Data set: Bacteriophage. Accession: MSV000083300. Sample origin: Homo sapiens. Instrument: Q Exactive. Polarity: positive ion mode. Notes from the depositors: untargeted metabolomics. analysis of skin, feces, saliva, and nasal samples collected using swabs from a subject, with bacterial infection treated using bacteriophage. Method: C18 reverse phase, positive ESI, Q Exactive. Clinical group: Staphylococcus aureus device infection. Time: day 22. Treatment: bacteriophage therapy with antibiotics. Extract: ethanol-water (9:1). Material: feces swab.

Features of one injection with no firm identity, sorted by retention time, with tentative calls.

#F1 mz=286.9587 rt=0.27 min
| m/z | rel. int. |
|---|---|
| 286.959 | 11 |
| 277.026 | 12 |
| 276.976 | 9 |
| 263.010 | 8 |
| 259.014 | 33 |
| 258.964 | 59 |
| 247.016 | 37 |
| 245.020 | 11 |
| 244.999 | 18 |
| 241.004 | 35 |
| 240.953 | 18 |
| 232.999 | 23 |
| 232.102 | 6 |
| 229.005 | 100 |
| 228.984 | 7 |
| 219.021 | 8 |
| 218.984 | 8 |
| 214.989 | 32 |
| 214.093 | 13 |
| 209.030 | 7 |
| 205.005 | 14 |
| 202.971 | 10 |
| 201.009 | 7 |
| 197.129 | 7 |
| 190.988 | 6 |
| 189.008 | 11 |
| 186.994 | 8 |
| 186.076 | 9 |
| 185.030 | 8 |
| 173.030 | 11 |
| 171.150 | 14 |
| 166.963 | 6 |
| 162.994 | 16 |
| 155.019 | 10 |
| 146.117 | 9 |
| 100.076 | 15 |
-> Mass differences fit CO to 258.964, CH2O2 to 240.953.

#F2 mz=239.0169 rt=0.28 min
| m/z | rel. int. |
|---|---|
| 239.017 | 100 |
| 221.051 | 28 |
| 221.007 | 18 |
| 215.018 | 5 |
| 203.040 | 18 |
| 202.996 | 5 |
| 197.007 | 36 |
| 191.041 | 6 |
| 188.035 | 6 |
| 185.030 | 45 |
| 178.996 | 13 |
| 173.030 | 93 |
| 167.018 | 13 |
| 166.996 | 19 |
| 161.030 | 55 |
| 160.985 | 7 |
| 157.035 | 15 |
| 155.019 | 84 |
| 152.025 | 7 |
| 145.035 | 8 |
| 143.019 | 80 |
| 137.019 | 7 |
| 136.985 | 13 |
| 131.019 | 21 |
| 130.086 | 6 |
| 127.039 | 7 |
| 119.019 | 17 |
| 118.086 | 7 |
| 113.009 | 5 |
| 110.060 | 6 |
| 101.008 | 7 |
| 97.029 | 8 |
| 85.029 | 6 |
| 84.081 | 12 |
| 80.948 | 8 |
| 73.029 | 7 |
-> Mass differences fit H2O to 221.007, HCl to 203.040, C2H2O to 197.007, C2H4O2 to 178.996. Low-mass fragments fit 127.039 C6H7O3+, 97.029 C5H5O2+, 85.029 C4H5O2+, 73.029 C3H5O2+.

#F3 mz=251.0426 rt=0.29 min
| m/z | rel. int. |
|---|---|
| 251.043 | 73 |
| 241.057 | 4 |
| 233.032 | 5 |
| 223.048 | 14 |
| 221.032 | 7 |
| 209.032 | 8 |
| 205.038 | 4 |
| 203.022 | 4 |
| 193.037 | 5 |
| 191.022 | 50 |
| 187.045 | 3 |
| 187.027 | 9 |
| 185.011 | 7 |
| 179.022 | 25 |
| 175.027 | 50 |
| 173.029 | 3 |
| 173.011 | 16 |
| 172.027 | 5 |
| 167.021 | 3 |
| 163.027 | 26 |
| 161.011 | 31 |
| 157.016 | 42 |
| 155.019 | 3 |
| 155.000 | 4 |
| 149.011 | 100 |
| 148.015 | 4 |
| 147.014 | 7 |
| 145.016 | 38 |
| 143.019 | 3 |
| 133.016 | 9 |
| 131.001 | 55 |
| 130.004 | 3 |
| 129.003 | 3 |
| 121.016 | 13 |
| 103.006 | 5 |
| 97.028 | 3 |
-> Mass differences fit CO to 223.048, C2H4O2 to 191.022. Tentative formulas, best first: C7H12N2O6P+ (score 0.48, explains 97%); C8H12ClN2O5+ (score 0.14, explains 97%).

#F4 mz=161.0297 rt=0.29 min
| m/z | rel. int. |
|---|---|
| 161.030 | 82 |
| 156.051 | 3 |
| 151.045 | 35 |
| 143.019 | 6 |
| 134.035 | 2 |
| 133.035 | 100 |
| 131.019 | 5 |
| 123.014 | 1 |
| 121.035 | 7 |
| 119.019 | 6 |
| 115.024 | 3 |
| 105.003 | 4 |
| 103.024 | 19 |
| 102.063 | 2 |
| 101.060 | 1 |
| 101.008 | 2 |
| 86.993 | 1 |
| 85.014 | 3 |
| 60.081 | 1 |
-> Probably not a sample metabolite as such: magnesium adduct ion, MgC4H9O5+.

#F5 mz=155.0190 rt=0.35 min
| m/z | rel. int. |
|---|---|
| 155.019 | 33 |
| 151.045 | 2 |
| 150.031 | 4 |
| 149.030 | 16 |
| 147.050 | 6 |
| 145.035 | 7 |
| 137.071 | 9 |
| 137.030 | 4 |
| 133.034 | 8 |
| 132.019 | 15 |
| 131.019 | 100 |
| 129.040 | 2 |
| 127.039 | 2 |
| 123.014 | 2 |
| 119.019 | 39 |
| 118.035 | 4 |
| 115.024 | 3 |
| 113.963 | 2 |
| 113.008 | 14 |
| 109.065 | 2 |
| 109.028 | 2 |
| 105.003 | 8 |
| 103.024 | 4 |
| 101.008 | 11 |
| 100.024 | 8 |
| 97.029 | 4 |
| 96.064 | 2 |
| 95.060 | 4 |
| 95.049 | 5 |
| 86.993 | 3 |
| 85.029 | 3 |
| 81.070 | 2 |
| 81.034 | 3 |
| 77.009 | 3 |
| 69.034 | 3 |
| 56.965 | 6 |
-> Mass differences fit C2H2O to 113.008.

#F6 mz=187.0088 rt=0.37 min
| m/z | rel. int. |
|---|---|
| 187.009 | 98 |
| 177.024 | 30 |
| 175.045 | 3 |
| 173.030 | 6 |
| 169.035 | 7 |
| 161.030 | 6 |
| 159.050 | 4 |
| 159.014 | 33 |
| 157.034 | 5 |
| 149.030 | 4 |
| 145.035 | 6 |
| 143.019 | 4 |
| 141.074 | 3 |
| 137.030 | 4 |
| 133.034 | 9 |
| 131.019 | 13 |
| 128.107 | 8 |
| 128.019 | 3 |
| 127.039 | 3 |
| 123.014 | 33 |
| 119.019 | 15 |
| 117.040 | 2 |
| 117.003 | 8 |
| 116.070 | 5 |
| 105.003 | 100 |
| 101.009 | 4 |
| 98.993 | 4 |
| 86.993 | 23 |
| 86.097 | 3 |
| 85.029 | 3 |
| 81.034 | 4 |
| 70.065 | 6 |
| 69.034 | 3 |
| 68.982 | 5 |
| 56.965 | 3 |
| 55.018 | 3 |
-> Mass differences fit CO to 159.014.

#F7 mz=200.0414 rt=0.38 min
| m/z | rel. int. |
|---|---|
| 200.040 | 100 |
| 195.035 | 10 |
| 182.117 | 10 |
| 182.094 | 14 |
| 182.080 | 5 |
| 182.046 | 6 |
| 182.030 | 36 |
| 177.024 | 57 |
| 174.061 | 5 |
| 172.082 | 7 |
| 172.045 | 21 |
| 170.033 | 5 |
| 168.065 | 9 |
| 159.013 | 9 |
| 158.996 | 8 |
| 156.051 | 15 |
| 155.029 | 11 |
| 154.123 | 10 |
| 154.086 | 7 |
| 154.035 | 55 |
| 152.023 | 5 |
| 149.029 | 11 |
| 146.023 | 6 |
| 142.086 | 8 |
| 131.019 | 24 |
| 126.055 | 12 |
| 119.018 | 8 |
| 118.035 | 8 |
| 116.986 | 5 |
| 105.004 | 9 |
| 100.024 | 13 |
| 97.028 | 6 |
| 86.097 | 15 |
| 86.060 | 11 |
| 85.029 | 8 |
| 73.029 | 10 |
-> Mass differences fit H2O to 182.030, CO2 to 156.051, CH2O2 to 154.035. Low-mass fragments fit 126.055 C6H8NO2+, 97.028 C5H5O2+.

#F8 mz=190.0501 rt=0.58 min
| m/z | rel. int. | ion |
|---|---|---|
| 190.050 | 8 | precursor |
| 172.039 | 2 |  |
| 162.055 | 100 | C9H8NO2+ loss of CO |
| 148.039 | 5 | C8H6NO2+ loss of C2H2O |
| 146.060 | 2 |  |
| 144.139 | 1 |  |
| 144.044 | 4 |  |
| 134.060 | 1 |  |
| 131.070 | 10 |  |
| 116.049 | 2 |  |
| 103.039 | 10 |  |
| 56.965 | 1 |  |
-> [M+H]+ of C10H7NO3, probably Kynurenic acid, O=C(O)c1cc(=O)c2ccccc2[nH]1. Likely class: Quinolines and derivatives.
Candidates for C10H7NO3 [M+H]+, with the chance of each: Kynurenic acid, O=C(O)c1cc(=O)c2ccccc2[nH]1: 76% | 8-hydroxy-2-quinolinecarboxylic acid, O=C(O)c1ccc2cccc(O)c2n1: 5% | none of these: 19%

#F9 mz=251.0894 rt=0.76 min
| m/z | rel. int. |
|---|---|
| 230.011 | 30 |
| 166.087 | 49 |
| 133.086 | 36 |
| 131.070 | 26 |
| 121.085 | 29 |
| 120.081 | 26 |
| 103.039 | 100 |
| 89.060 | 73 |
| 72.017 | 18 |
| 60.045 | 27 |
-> Low-mass fragments fit 133.086 C6H13O3+, 131.070 C6H11O3+, 120.081 C8H10N+, 103.039 C4H7O3+, 89.060 C4H9O2+, 60.045 C2H6NO+.

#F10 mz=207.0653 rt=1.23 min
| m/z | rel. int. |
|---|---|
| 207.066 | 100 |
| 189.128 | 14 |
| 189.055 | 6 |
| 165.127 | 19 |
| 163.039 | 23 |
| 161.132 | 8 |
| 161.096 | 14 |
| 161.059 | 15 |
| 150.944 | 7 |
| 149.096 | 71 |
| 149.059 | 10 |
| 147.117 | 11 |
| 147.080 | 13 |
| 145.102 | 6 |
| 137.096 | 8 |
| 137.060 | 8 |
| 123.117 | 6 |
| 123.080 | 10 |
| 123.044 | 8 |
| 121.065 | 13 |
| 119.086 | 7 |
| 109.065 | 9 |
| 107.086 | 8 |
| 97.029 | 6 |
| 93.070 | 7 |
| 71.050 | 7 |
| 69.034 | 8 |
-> Ion formula probably C11H11O4+. This spectrum alone may not be enough to confirm it.

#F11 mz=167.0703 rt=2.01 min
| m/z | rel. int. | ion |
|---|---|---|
| 167.070 | 100 | precursor |
| 155.070 | 1 |  |
| 152.047 | 3 | C8H8O3+• |
| 151.039 | 1 | C8H7O3+ loss of CH4 |
| 149.096 | 6 |  |
| 149.060 | 3 | C9H9O2+ loss of H2O |
| 149.024 | 3 |  |
| 143.997 | 1 |  |
| 139.112 | 2 |  |
| 139.075 | 2 | C8H11O2+ loss of CO |
| 137.060 | 2 | C8H9O2+ loss of CH2O |
| 131.086 | 1 |  |
| 125.096 | 3 |  |
| 125.060 | 3 | C7H9O2+ loss of C2H2O |
| 124.052 | 3 | C7H8O2+• |
| 123.081 | 2 | C8H11O+ loss of CO2 |
| 123.044 | 6 | C7H7O2+ loss of C2H4O |
| 121.101 | 9 |  |
| 121.065 | 3 | C8H9O+ loss of CH2O2 |
| 120.981 | 2 |  |
| 111.080 | 1 | C7H11O+ loss of C2O2 |
| 109.065 | 8 | C7H9O+ loss of C2H2O2 |
| 107.086 | 11 |  |
| 107.049 | 7 | C7H7O+ loss of C2H4O2 |
| 102.970 | 2 |  |
| 97.065 | 2 | C6H9O+ loss of C3H2O2 |
| 95.049 | 2 | C6H7O+ loss of C3H4O2 |
| 93.070 | 4 | C7H9+ loss of C2H2O3 |
| 91.054 | 1 | C7H7+ loss of C2H4O3 |
| 84.960 | 14 |  |
| 83.049 | 1 | C5H7O+ loss of C4H4O2 |
| 81.070 | 3 | C6H9+ loss of C3H2O3 |
| 79.054 | 4 | C6H7+ loss of C3H4O3 |
| 78.047 | 2 | C6H6+• |
| 69.034 | 2 | C4H5O+ loss of C5H6O2 |
| 56.965 | 1 |  |
-> Likely formula C9H10O3 ([M+H]+, ion C9H11O3+).

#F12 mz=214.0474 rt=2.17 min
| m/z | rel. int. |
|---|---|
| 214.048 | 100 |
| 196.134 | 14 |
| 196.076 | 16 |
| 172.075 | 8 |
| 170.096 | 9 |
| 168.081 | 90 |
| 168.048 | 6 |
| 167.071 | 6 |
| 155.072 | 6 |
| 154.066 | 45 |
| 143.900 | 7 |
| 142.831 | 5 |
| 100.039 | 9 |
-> Low-mass fragments fit 100.039 C4H6NO2+.

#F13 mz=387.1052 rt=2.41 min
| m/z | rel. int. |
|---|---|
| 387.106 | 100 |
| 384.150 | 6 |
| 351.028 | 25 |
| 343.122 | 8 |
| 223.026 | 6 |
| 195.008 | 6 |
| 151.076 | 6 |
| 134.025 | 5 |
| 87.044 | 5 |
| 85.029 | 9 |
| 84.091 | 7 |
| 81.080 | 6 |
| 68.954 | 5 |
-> Ion formula C18H20NaO8+; adduct and structure open. This ion alone may not settle the call.

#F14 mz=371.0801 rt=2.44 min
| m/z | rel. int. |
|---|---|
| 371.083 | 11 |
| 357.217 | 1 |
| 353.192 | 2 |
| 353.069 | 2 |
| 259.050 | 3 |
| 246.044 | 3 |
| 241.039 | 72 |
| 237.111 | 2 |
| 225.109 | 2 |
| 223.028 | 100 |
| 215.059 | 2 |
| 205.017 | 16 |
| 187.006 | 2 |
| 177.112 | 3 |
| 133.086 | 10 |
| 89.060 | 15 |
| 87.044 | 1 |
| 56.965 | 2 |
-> Likely metal adduct ion.

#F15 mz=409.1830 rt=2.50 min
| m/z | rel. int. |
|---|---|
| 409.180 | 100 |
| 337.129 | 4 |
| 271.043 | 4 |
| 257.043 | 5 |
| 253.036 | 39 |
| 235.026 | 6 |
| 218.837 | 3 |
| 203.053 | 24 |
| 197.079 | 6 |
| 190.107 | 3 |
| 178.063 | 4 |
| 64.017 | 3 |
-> Unknown.

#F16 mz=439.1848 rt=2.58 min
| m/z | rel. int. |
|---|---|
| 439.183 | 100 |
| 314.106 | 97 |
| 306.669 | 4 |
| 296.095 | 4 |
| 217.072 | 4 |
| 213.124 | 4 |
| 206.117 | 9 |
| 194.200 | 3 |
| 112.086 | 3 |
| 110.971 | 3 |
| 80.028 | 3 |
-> Ion formula C22H28N2NaO6+; adduct and structure open. This ion alone may not settle the call.
